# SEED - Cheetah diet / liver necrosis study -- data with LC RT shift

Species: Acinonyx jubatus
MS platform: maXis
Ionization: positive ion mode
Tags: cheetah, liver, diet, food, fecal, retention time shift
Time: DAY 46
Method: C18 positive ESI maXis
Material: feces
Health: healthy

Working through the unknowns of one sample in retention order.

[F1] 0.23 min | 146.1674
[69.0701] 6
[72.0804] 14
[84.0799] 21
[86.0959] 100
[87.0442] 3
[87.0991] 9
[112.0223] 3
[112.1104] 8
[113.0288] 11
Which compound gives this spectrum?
Formula: undetermined. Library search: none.

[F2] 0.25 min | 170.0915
[68.9823] 7
[80.0477] 6
[81.0445] 6 C4H5N2+ (*c1cncn1C)
[82.0516] 8
[83.0602] 9 C4H7N2+ (*c1cncn1C)
[86.9935] 11
[95.0600] 100 C5H7N2+ (*Cc1cncn1C)
[96.0672] 47
[97.0285] 4
[97.0753] 9 C5H9N2+ (*Cc1cncn1C)
[105.0040] 6
[107.0592] 6 C6H7N2+ (loss of CH5NO2)
[109.0751] 22 C6H9N2+ (loss of CH3NO2)
[112.0850] 8
[122.0593] 7
[124.0850] 52
[125.0693] 9 C6H9N2O+ (loss of CH3NO)
[134.0593] 10
Identity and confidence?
Likely 3-methylhistidine, Cn1cncc1CC(N)C(=O)O (C7H11N3O2, [M+H]+). Likely class: Carboxylic acids and derivatives. (p = 0.72).
Ranked candidates for C7H11N3O2 [M+H]+: 3-methylhistidine, Cn1cncc1CC(N)C(=O)O (0.72); 1-Methyl-L-histidine, Cn1cnc(CC(N)C(=O)O)c1 (0.05); something else (0.23)

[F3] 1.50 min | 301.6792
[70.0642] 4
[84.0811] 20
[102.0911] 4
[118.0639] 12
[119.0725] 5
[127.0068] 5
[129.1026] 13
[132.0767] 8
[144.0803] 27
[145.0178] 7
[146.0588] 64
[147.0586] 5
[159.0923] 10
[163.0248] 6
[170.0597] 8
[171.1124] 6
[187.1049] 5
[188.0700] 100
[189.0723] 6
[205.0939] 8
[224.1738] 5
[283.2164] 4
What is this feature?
Small ions: 84.0811 C5H10N+. Formula: undetermined. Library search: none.
